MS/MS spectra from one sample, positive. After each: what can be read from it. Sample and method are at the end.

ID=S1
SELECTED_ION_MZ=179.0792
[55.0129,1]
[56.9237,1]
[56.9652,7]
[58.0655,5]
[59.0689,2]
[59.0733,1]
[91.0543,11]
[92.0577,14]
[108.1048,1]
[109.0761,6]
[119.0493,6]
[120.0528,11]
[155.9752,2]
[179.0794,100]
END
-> Tentative composition C7H12N2NaO2+. tR 4.2 min.
Peak formulas, by exact mass: 179.0794 = C7H12N2NaO2+ (precursor); 109.0761 = C6H9N2+; 91.0543 = C7H7+; 58.0655 = C3H8N+

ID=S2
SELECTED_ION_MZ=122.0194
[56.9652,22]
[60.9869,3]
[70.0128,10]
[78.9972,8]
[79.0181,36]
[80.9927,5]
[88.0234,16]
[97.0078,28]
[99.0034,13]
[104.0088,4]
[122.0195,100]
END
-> Mass differences fit H2O to 104.0088. No formula scored well. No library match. tR 9.0 min.

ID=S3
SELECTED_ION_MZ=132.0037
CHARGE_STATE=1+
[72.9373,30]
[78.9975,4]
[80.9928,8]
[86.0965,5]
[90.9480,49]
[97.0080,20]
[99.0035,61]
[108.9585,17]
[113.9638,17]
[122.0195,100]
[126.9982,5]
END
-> Reads as inorganic or metal-containing ion. tR 9.7 min.

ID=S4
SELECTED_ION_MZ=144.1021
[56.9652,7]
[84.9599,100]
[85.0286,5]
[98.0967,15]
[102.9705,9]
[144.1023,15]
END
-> Ion formula C7H14NO2+; adduct and structure open. Much of the strong signal is not assigned to this ion. tR 2.8 min.

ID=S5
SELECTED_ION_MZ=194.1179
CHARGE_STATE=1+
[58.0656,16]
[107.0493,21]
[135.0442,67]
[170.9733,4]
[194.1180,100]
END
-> Ion C11H16NO2+, likely [M]+ of C11H16NO2; structure open. tR 6.2 min.
Possible structures for C11H16NO2 [M]+ (probability): (4-carboxyphenyl)methyl-trimethylazanium, C[N+](C)(C)Cc1ccc(C(=O)O)cc1 (0.57); (3-carboxyphenyl)methyl-trimethylazanium, C[N+](C)(C)Cc1cccc(C(=O)O)c1 (0.06); not listed (0.37)
Peak formulas, by exact mass: 194.1180 = C11H16NO2+ (precursor); 135.0442 = C8H7O2+; 107.0493 = C7H7O+; 58.0656 = C3H8N+

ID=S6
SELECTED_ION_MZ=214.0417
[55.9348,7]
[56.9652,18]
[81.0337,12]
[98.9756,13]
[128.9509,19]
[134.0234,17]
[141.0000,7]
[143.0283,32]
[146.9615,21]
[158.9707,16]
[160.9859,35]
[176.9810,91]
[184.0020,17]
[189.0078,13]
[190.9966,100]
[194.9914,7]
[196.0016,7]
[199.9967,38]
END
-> No formula scored well. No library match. tR 1.6 min.

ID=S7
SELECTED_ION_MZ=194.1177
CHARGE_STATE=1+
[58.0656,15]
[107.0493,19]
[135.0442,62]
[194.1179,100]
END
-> Ion C11H16NO2+, likely [M]+ of C11H16NO2; structure open. tR 9.7 min.
Possible structures for C11H16NO2 [M]+ (probability): (4-carboxyphenyl)methyl-trimethylazanium, C[N+](C)(C)Cc1ccc(C(=O)O)cc1 (0.57); (3-carboxyphenyl)methyl-trimethylazanium, C[N+](C)(C)Cc1cccc(C(=O)O)c1 (0.06); not listed (0.37)
Peak formulas, by exact mass: 194.1179 = C11H16NO2+ (precursor); 135.0442 = C8H7O2+; 107.0493 = C7H7O+; 58.0656 = C3H8N+

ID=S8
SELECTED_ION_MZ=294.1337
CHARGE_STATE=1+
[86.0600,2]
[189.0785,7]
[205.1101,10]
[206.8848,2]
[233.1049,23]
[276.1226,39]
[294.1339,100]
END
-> Ion C15H20NO5+, likely [M+H]+ of C15H19NO5; structure open. tR 7.0 min.
Peak formulas, by exact mass: 294.1339 = C15H20NO5+ (precursor); 233.1049 = C13H15NO3+•; 205.1101 = C12H15NO2+•; 189.0785 = C11H11NO2+•; 86.0600 = C4H8NO+

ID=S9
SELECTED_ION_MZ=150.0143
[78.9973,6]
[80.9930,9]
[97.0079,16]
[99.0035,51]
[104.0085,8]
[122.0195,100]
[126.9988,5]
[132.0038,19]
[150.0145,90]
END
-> Mass differences fit H2O to 132.0038, CO to 122.0195. No formula scored well. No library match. tR 3.6 min.

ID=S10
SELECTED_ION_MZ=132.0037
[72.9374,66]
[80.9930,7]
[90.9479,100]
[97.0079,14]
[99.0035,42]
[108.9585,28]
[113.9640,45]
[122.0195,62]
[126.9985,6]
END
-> Reads as inorganic or metal-containing ion. tR 2.6 min.

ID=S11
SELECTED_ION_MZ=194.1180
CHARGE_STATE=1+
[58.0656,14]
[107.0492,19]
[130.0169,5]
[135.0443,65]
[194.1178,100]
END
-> Ion C11H16NO2+, likely [M]+ of C11H16NO2; structure open. tR 11.0 min.
Possible structures for C11H16NO2 [M]+ (probability): (4-carboxyphenyl)methyl-trimethylazanium, C[N+](C)(C)Cc1ccc(C(=O)O)cc1 (0.57); (3-carboxyphenyl)methyl-trimethylazanium, C[N+](C)(C)Cc1cccc(C(=O)O)c1 (0.06); not listed (0.37)
Peak formulas, by exact mass: 194.1178 = C11H16NO2+ (precursor); 135.0443 = C8H7O2+; 107.0492 = C7H7O+; 58.0656 = C3H8N+

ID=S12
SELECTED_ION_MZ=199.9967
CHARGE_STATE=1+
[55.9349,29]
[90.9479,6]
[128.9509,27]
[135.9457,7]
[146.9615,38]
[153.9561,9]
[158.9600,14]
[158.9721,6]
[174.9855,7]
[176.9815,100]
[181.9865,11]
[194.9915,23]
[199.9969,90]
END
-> Reads as inorganic or metal-containing ion. tR 9.5 min.

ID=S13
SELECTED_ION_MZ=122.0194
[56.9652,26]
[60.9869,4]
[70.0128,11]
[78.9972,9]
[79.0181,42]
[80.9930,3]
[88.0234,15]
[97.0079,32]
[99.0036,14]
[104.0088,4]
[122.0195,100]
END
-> Mass differences fit H2O to 104.0088. No formula scored well. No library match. tR 7.4 min.

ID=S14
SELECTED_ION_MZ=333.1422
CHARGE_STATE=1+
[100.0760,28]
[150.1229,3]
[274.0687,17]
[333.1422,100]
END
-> Tentative composition C15H22N2NaO5+. tR 5.4 min.
Peak formulas, by exact mass: 333.1422 = C15H22N2NaO5+ (precursor); 274.0687 = C12H13NNaO5+; 100.0760 = C5H10NO+

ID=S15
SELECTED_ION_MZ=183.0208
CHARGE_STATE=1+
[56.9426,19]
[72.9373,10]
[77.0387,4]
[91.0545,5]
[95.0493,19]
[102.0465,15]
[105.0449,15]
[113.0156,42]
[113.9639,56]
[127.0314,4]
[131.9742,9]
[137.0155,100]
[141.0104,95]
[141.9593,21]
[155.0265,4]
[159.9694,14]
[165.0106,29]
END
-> Ion C9H8ClO2+, likely [M+H]+ of C9H7ClO2; structure open. tR 6.7 min.
Possible structures for C9H7ClO2 [M+H]+ (probability): 4-(2-chlorophenyl)oxetan-2-one, O=C1CC(c2ccccc2Cl)O1 (0.07); O=C1CC(c2ccc(Cl)cc2)O1 (in silico) (0.06); not listed (0.87)
Peak formulas, by exact mass: 165.0106 = C9H6ClO+; 155.0265 = C8H8ClO+; 141.0104 = C7H6ClO+; 137.0155 = C8H6Cl+; 127.0314 = C7H8Cl+; 113.0156 = C6H6Cl+; 102.0465 = C8H6+•; 95.0493 = C6H7O+; 91.0545 = C7H7+; 77.0387 = C6H5+

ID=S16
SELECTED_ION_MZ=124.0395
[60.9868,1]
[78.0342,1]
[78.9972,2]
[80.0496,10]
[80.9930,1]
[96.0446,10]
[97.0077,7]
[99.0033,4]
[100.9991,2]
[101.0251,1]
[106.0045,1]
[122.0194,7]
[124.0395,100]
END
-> [M+H]+ of C6H5NO2, probably nicotinic acid, O=C(O)c1cccnc1. tR 2.3 min.

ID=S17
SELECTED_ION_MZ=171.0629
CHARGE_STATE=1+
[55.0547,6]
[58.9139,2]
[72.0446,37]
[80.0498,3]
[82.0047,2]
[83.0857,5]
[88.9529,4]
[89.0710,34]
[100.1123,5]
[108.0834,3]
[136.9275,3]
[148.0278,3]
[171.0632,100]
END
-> Tentative composition C6H12NaO4+. tR 2.3 min.

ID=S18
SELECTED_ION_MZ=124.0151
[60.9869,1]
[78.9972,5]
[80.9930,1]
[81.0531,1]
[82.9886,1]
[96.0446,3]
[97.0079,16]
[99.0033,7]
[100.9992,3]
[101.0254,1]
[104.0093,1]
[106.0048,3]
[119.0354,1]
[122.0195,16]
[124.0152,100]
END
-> Mass differences fit H2O to 106.0048. No formula scored well. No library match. tR 2.4 min.

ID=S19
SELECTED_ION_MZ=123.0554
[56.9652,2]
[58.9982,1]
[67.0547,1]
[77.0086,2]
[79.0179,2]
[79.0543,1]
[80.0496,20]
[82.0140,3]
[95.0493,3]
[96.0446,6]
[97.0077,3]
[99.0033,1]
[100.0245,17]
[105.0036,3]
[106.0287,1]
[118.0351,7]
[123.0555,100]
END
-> [M+H]+ of C6H6N2O, probably Nicotinamide, NC(=O)c1cccnc1. tR 2.6 min.

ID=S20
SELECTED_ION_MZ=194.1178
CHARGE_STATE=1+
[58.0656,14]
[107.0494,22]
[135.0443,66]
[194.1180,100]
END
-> Ion C11H16NO2+, likely [M]+ of C11H16NO2; structure open. tR 3.9 min.
Possible structures for C11H16NO2 [M]+ (probability): (4-carboxyphenyl)methyl-trimethylazanium, C[N+](C)(C)Cc1ccc(C(=O)O)cc1 (0.57); (3-carboxyphenyl)methyl-trimethylazanium, C[N+](C)(C)Cc1cccc(C(=O)O)c1 (0.06); not listed (0.37)
Peak formulas, by exact mass: 194.1180 = C11H16NO2+ (precursor); 135.0443 = C8H7O2+; 107.0494 = C7H7O+; 58.0656 = C3H8N+

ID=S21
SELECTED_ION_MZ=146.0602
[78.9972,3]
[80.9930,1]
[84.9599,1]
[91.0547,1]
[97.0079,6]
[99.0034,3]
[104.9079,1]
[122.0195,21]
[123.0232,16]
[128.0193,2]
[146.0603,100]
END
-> Tentative composition C9H8NO+. The call may need more than this one scan. tR 6.0 min.

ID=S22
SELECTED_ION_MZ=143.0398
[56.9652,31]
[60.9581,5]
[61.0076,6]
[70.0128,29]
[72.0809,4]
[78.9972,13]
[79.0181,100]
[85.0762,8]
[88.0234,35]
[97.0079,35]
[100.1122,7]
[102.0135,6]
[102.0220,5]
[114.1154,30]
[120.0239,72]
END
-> No formula scored well. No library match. tR 7.0 min.

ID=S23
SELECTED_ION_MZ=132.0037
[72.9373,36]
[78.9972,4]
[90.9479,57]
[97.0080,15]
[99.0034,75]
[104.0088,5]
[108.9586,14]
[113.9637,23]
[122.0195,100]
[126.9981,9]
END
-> Reads as inorganic or metal-containing ion. tR 8.4 min.

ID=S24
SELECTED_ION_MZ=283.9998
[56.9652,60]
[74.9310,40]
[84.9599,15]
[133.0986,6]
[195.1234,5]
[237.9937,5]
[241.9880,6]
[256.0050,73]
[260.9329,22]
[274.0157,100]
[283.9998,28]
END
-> Reads as calcium adduct ion (CaC10H11NO4Cl+). tR 6.7 min.

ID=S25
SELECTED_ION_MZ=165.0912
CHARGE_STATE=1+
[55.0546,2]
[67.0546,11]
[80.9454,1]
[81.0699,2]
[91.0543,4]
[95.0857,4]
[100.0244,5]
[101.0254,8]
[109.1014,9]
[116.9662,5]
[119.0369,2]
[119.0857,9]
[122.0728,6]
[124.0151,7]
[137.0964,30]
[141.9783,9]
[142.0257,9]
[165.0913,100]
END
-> Ion C10H13O2+, likely [M+H]+ of C10H12O2; structure open. tR 10.8 min.
Possible structures for C10H12O2 [M+H]+ (probability): 3,6-dimethyl-5,6-dihydro-4H-2-benzofuran-1-one, CC1=C2CCC(C)C=C2C(=O)O1 (0.13); (2,3,5-trimethylphenyl) formate, Cc1cc(C)c(C)c(OC=O)c1 (0.07); 2,5,5-trimethyl-4H-cyclopenta[b]furan-6-one, Cc1cc2c(o1)C(=O)C(C)(C)C2 (0.06); 3,7-dimethyl-5,6-dihydro-4H-1-benzofuran-2-one, CC1=C2OC(=O)C(C)=C2CCC1 (0.04); not listed (0.70)
Peak formulas, by exact mass: 165.0913 = C10H13O2+ (precursor); 137.0964 = C9H13O+; 122.0728 = C8H10O+•; 119.0857 = C9H11+; 109.1014 = C8H13+; 95.0857 = C7H11+; 91.0543 = C7H7+; 81.0699 = C6H9+; 67.0546 = C5H7+; 55.0546 = C4H7+

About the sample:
Sample origin: Eurotium cristatum
Dataset: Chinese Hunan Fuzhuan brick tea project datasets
